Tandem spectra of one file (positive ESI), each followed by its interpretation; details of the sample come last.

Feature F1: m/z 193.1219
193.1226 192 C12H17O2+ precursor
175.1121 164 C12H15O+
147.1171 191 C11H15+
147.0636 231
146.0601 999
133.1011 430 C10H13+
133.0648 516 C9H9O+
119.0856 201 C9H11+
119.0493 150 C8H7O+
105.0700 229 C8H9+
105.0335 235 C7H5O+
95.0856 186 C7H11+
91.0541 246 C7H7+
81.0701 125 C6H9+
ID: The ion is C12H17O2+. Observed at 0.4 min.
Chance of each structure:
Jasmonic acid, CCC=CCC1C(=O)CCC1CC(=O)O as [M+H-H2O]+ 0.27
CC1(C)C2CC=C(C=CC(=O)O)C1C2 as [M+H]+ 0.08
not listed 0.65

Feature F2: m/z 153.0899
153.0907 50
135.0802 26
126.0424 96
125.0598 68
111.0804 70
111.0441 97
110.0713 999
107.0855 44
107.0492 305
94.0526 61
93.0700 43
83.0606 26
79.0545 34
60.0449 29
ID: The ion is C9H13O2+. Observed at 0.4 min.

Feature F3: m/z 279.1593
219.0566 70
206.7903 50
165.0910 204 C10H13O2+
149.0234 999 C8H5O3+
144.0658 98
135.1166 63 C10H15+
95.0855 231 C7H11+
93.9393 43
93.0703 51 C7H9+
81.0699 83 C6H9+
67.0547 50 C5H7+
57.0704 92 C4H9+
ID: [M+H]+ of C16H22O4; probably Dibutyl phthalate, CCCCOC(=O)c1ccccc1C(=O)OCCCC or a near isomer. Likely class: Benzene and substituted derivatives. Observed at 0.4 min.
Chance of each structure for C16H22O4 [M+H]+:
Dibutyl phthalate, CCCCOC(=O)c1ccccc1C(=O)OCCCC 0.81
Diisobutyl phthalate, CC(C)COC(=O)c1ccccc1C(=O)OCC(C)C 0.03
not listed 0.16

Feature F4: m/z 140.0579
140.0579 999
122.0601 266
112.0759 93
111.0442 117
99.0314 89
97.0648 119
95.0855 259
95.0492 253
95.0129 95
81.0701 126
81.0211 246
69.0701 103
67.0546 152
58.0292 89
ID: By mass alone: 95.0129 C5H3O2+, 67.0546 C5H7+. Observed at 0.5 min.

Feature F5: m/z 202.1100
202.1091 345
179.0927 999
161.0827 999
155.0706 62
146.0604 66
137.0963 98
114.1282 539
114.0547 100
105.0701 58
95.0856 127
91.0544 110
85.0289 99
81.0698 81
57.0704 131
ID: The ion is C10H12N5+. This scan alone may not settle the call. Observed at 0.5 min.

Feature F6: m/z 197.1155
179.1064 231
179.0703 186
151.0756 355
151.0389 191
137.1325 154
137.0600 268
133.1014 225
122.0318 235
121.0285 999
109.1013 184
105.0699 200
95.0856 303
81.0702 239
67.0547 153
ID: Ion formula probably C9H18NaO3+. This ion alone may not settle the call. Some main peaks are unassigned, so the spectrum may be mixed. Observed at 0.5 min.

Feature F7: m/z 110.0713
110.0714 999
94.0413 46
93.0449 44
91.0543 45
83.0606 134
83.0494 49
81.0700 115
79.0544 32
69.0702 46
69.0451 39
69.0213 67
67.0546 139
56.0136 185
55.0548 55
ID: C5H8N3+; most likely C5H7N3 as [M+H]+. No structure assigned. Observed at 0.5 min.

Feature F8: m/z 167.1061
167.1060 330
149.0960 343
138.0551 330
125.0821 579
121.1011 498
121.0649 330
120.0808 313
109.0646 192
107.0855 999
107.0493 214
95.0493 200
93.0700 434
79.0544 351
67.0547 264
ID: Precursor loses H2O to 149.0960, CH2O2 to 121.1011, C2H6O to 121.0649, C2H4O2 to 107.0855. By mass alone: 121.1011 C9H13+, 120.0808 C8H10N+, 107.0855 C8H11+, 93.0700 C7H9+, 79.0544 C6H7+, 67.0547 C5H7+. Commonly read as 120.0808 (phenylalanine immonium), though other structures fit. Observed at 0.5 min.

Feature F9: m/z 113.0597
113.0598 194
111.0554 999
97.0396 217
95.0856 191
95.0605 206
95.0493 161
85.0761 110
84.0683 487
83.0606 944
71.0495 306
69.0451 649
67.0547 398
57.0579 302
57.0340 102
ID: C6H9O2+; most likely C6H8O2 as [M+H]+. No structure assigned. Some main peaks are unassigned, so the spectrum may be mixed. Observed at 0.5 min.

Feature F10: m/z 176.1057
176.1055 228 C11H14NO+ precursor
135.0791 296
134.0712 170
133.0651 30
131.0685 66
130.0652 999 C9H8N+
108.0683 63
95.0603 54
94.0528 75
93.0449 41
91.0543 30
83.0604 33
82.0527 105
ID: Ion formula probably C11H14NO+. This spectrum alone may not be enough to confirm it. Observed at 0.5 min.

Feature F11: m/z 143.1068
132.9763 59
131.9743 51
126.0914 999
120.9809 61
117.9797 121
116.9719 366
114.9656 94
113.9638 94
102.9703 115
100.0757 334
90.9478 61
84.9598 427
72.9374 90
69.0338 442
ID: C8H15O2+; most likely C8H14O2 as [M+H]+. No structure assigned. Some main peaks are unassigned, so the spectrum may be mixed. Observed at 0.5 min.

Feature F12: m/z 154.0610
154.0614 42 C6H8N3O2+ precursor
137.0426 21
136.0394 360
131.9742 124
128.0364 20
113.9637 247
113.0540 23
112.0505 999 C4H6N3O+
90.9477 49
72.9374 139
56.9653 44
ID: [M+H]+ of C6H7N3O2; best candidate, uncertain: N-(2-oxo-1H-pyrimidin-6-yl)acetamide, CC(=O)Nc1ccnc(=O)[nH]1. Observed at 0.5 min.
Chance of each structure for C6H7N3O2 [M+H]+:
N-(2-oxo-1H-pyrimidin-6-yl)acetamide, CC(=O)Nc1ccnc(=O)[nH]1 0.50
not listed 0.50

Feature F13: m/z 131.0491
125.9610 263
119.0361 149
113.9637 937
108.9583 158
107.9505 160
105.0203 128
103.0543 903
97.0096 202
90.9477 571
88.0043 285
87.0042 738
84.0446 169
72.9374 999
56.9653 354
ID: The ion is C9H7O+. Some main peaks are unassigned, so the spectrum may be mixed. Observed at 0.5 min.

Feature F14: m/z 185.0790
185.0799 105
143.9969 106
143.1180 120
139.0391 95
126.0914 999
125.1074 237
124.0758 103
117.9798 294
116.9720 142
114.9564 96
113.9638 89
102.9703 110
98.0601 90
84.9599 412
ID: Ion formula probably C7H14NaO4+. This spectrum alone may not be enough to confirm it. Some main peaks are unassigned, so the spectrum may be mixed. Observed at 0.6 min.

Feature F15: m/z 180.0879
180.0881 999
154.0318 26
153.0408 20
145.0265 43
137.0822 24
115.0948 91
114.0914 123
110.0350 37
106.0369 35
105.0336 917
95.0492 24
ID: C7H10N5O+; most likely C7H9N5O as [M+H]+. No structure assigned. Observed at 0.6 min.

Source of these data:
Source: Homo sapiens
Instrument: Q Exactive
Study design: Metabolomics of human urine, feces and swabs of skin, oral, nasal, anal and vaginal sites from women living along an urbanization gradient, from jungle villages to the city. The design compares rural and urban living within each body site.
Method: C18 positive ESI, Q Exactive
Extract: methanol
Material: urine
Clinical group: healthy
Dataset: Amerindians UrbanizationGradient
Tags: feces, urine, skin, urban
